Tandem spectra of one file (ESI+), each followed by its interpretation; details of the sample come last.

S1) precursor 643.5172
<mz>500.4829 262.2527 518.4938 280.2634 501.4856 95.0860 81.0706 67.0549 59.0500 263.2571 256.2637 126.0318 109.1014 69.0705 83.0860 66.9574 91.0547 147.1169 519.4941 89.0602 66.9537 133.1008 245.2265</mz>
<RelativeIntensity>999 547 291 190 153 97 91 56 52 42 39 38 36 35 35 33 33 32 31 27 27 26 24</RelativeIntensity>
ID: [M+H]+ of C36H71N2O5P; a weak lead is CCCCCCCCCC=CCCC=CC(O)C(COP(=O)(O)CCN)NC(=O)CCCCCCCCCCCCCCC or something close to it. Observed at 2442 s.
Peak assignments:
m/z 59.0500 C3H7O+
m/z 67.0549 C5H7+
m/z 81.0706 C6H9+
m/z 95.0860 C7H11+
m/z 500.4829 C34H62NO+
m/z 518.4938 C34H64NO2+
Structure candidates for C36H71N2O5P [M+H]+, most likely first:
CCCCCCCCCC=CCCC=CC(O)C(COP(=O)(O)CCN)NC(=O)CCCCCCCCCCCCCCC: 38%
other: 62%

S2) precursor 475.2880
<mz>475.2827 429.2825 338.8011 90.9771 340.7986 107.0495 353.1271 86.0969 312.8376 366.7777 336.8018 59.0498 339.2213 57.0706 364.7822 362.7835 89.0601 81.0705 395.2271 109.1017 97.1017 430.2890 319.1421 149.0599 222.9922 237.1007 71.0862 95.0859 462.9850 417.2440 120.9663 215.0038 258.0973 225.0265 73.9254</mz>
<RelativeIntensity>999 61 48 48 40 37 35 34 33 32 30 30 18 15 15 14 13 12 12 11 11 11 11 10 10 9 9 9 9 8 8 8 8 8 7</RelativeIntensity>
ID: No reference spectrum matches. No formula scored well. Small ions: 109.1017 C8H13+, 107.0495 C7H7O+, 97.1017 C7H13+, 95.0859 C7H11+, 89.0601 C4H9O2+, 86.0969 C5H12N+, 81.0705 C6H9+, 71.0862 C5H11+, 59.0498 C3H7O+, 57.0706 C4H9+. Observed at 2442 s.

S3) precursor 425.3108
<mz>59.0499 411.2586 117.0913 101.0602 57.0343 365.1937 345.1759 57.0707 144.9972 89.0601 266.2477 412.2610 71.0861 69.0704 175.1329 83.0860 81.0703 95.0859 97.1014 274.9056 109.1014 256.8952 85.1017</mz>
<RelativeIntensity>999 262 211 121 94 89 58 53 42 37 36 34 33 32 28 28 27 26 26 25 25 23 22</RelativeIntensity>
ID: Likely PPG (7), CC(O)COC(C)COC(C)COC(C)COC(C)COC(C)COC(C)CO or a close isomer (C21H44O8, [M+H]+). Observed at 2444 s.
Peak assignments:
m/z 57.0343 C3H5O+
m/z 57.0707 C4H9+
m/z 59.0499 C3H7O+
m/z 101.0602 C5H9O2+
m/z 117.0913 C6H13O2+
Structure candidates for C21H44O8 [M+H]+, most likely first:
PPG (7), CC(O)COC(C)COC(C)COC(C)COC(C)COC(C)COC(C)CO: 33%
CC(O)COCC(C)OCC(C)OCC(C)OCC(C)OCC(C)OCC(C)O: 6%
other: 61%

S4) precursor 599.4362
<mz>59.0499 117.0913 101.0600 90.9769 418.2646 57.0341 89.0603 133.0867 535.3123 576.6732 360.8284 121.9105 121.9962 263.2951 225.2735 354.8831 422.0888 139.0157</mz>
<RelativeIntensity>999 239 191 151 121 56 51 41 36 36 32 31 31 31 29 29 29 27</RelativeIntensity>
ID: [M+H]+ of C30H62O11; a weak lead is CC(O)COC(C)COC(C)COC(C)COC(C)COCC(C)OCC(C)OCC(C)OCC(C)OCC(C)O or something close to it. Class: Organooxygen compounds. Observed at 2445 s.
Peak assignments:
m/z 57.0341 C3H5O+
m/z 59.0499 C3H7O+
m/z 89.0603 C4H9O2+
m/z 101.0600 C5H9O2+
m/z 117.0913 C6H13O2+
m/z 133.0867 C6H13O3+
Structure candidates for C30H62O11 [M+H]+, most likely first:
PPG (10), CC(O)COC(C)COC(C)COC(C)COC(C)COC(C)COC(C)COC(C)COC(C)COC(C)CO: 30%
CC(O)COC(C)COC(C)COC(C)COC(C)COCC(C)OCC(C)OCC(C)OCC(C)OCC(C)O: 13%
other: 57%

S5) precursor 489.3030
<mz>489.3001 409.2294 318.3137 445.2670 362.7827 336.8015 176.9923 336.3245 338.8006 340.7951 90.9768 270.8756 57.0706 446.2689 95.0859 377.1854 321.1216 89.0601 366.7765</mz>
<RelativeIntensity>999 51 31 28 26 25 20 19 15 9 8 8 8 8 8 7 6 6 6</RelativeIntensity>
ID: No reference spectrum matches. No formula scored well. Small ions: 95.0859 C7H11+, 89.0601 C4H9O2+, 57.0706 C4H9+. Observed at 2443 s.

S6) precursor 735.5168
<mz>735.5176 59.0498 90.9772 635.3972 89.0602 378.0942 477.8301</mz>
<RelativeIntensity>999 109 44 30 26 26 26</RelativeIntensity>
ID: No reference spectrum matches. No formula scored well. Small ions: 89.0602 C4H9O2+, 59.0498 C3H7O+. Observed at 2442 s.

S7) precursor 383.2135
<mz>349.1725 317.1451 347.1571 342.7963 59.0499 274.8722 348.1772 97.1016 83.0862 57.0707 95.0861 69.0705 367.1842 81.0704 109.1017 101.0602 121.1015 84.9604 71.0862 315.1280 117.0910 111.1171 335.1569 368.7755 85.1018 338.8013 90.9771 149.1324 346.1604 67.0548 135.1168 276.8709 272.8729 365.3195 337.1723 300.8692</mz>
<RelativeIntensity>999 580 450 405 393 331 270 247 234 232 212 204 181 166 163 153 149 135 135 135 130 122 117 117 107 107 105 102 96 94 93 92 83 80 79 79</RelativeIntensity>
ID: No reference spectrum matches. No formula scored well. Precursor loses H2O + NH3 to 348.1772. Small ions: 135.1168 C10H15+, 121.1015 C9H13+, 117.0910 C6H13O2+, 111.1171 C8H15+, 109.1017 C8H13+, 101.0602 C5H9O2+, 97.1016 C7H13+, 95.0861 C7H11+, 85.1018 C6H13+, 83.0862 C6H11+, 81.0704 C6H9+, 71.0862 C5H11+, 69.0705 C5H9+, 67.0548 C5H7+, 59.0499 C3H7O+. Observed at 2439 s.

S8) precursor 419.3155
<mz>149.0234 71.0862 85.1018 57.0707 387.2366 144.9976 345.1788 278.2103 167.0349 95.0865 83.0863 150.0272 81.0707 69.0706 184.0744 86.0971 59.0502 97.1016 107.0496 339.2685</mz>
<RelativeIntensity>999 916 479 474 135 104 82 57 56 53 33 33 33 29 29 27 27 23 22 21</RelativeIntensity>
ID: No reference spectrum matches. Formula candidates: C26H43O4+ (55% of fragment height). Assuming C26H43O4+: assigned ions: 167.0349 C8H7O4+, 149.0234 C8H5O3+, 95.0865 C7H11+, 85.1018 C6H13+, 71.0862 C5H11+, 57.0707 C4H9+. Observed at 2442 s.

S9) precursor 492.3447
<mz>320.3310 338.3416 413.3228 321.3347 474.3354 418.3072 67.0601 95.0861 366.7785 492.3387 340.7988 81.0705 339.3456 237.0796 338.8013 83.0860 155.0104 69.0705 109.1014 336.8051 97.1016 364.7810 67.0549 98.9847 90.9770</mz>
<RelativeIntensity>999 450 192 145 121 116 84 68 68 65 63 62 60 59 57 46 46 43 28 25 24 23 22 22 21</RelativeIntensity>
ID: Composition C25H51NO6P+; not identified further. Observed at 2439 s.

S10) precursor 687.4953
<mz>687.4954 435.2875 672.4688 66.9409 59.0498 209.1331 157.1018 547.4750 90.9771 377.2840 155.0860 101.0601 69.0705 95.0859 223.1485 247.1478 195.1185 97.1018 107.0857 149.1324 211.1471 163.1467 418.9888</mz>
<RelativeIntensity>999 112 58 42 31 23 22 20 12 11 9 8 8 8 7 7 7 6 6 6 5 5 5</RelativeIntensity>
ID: Tentative composition C38H72O8P+. The call may need more than this one scan. Observed at 2444 s.
Peak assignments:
m/z 59.0498 C3H7O+
m/z 69.0705 C5H9+
m/z 95.0859 C7H11+
m/z 97.1018 C7H13+
m/z 101.0601 C5H9O2+
m/z 107.0857 C8H11+
m/z 149.1324 C11H17+
m/z 155.0860 C12H11+
m/z 157.1018 C12H13+
m/z 209.1331 C16H17+
m/z 211.1471 C9H24O3P+
m/z 223.1485 C17H19+
m/z 435.2875 C22H44O6P+
m/z 547.4750 C35H63O4+
m/z 687.4954 C38H72O8P+ precursor
Structure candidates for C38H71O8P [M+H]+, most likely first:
CCCCCC=CCC=CCCCCCCCC(=O)OC(COC(=O)CCCCCCCCCCCCCCC)COP(=O)(O)OC: 11%
CCCCCCCC=CCCCCCCCC(=O)OCC(COP(=O)(O)OC)OC(=O)CCCCCCCC=CCCCCCCC: 3%
other: 86%

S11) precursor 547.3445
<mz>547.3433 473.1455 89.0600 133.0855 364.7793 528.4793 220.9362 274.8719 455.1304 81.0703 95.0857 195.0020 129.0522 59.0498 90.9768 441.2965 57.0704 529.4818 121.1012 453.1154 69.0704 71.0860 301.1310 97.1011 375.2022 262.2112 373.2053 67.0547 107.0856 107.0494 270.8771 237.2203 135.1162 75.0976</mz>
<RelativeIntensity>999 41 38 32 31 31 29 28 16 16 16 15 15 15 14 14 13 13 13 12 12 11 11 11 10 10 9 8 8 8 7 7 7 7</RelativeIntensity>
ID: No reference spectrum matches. No formula scored well. Small ions: 121.1012 C9H13+, 107.0856 C8H11+, 107.0494 C7H7O+, 97.1011 C7H13+, 95.0857 C7H11+, 89.0600 C4H9O2+, 81.0703 C6H9+, 71.0860 C5H11+, 69.0704 C5H9+, 67.0547 C5H7+, 59.0498 C3H7O+, 57.0704 C4H9+. Observed at 2440 s.

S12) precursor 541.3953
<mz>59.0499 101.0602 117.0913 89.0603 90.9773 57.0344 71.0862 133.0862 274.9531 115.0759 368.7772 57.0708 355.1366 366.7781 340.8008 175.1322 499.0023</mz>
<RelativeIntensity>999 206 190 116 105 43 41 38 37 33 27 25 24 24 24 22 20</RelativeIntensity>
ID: Tentatively PPG (9), CC(O)COC(C)COC(C)COC(C)COC(C)COC(C)COC(C)COC(C)COC(C)CO (C27H56O10, [M+H]+). Observed at 2441 s.
Peak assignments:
m/z 57.0344 C3H5O+
m/z 59.0499 C3H7O+
m/z 71.0862 C5H11+
m/z 89.0603 C4H9O2+
m/z 101.0602 C5H9O2+
m/z 117.0913 C6H13O2+
Structure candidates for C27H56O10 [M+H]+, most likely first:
PPG (9), CC(O)COC(C)COC(C)COC(C)COC(C)COC(C)COC(C)COC(C)COC(C)CO: 63%
other: 37%

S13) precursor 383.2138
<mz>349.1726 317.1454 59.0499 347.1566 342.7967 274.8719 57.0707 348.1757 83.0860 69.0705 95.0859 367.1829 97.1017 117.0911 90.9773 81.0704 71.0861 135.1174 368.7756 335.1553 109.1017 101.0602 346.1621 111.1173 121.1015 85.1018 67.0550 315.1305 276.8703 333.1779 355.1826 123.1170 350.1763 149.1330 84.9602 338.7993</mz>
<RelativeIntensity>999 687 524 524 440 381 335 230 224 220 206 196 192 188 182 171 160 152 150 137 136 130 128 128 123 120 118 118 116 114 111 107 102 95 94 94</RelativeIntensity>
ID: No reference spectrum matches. No formula scored well. Precursor loses C2H4 to 355.1826. Small ions: 149.1330 C11H17+, 135.1174 C10H15+, 123.1170 C9H15+, 121.1015 C9H13+, 117.0911 C6H13O2+, 111.1173 C8H15+, 109.1017 C8H13+, 101.0602 C5H9O2+, 97.1017 C7H13+, 95.0859 C7H11+, 85.1018 C6H13+, 83.0860 C6H11+, 81.0704 C6H9+, 71.0861 C5H11+, 69.0705 C5H9+, 67.0550 C5H7+. Observed at 2444 s.

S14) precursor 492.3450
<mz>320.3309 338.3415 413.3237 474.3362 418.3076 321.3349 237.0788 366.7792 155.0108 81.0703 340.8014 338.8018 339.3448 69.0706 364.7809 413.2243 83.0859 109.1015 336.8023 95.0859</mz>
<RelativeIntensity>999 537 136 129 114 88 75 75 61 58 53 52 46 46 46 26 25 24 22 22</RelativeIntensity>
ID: Composition C25H51NO6P+; not identified further. Observed at 2444 s.

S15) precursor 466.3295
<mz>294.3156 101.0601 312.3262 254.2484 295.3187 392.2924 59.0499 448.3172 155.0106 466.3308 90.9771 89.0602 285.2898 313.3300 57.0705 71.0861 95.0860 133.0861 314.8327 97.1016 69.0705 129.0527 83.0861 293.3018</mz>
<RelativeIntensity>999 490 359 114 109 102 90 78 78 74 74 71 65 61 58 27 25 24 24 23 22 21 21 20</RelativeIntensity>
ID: Likely formula C23H48NO6P ([M+H]+, ion C23H49NO6P+). Observed at 2440 s.
Peak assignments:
m/z 57.0705 C4H9+
m/z 59.0499 C3H7O+
m/z 101.0601 C5H9O2+
m/z 155.0106 C3H8O5P+
m/z 254.2484 C16H32NO+
m/z 294.3156 C20H40N+
m/z 312.3262 C20H42NO+
m/z 466.3308 C23H49NO6P+ precursor

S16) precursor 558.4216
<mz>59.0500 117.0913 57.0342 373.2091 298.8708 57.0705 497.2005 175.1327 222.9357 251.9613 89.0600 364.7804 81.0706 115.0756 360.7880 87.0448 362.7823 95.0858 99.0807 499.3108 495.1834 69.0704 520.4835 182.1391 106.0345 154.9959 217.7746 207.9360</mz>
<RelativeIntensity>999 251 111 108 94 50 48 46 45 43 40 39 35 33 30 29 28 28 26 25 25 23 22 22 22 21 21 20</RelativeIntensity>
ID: Tentatively PPG (9), CC(O)COC(C)COC(C)COC(C)COC(C)COC(C)COC(C)COC(C)COC(C)CO (C27H56O10, [M+NH4]+). Observed at 2441 s.
Peak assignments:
m/z 57.0342 C3H5O+
m/z 57.0705 C4H9+
m/z 59.0500 C3H7O+
m/z 89.0600 C4H9O2+
m/z 117.0913 C6H13O2+
m/z 175.1327 C9H19O3+
m/z 373.2091 C15H33O10+
Structure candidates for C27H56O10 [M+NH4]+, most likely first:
PPG (9), CC(O)COC(C)COC(C)COC(C)COC(C)COC(C)COC(C)COC(C)COC(C)CO: 56%
other: 44%

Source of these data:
Source: Bathymodiolus childressi
Acquired on: Q Exactive
Preparation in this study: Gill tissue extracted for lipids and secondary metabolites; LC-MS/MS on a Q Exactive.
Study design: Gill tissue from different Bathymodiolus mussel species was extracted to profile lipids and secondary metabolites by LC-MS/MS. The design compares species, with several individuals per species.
Run details: material: gill tissue
Project: Bathymodiolus comp
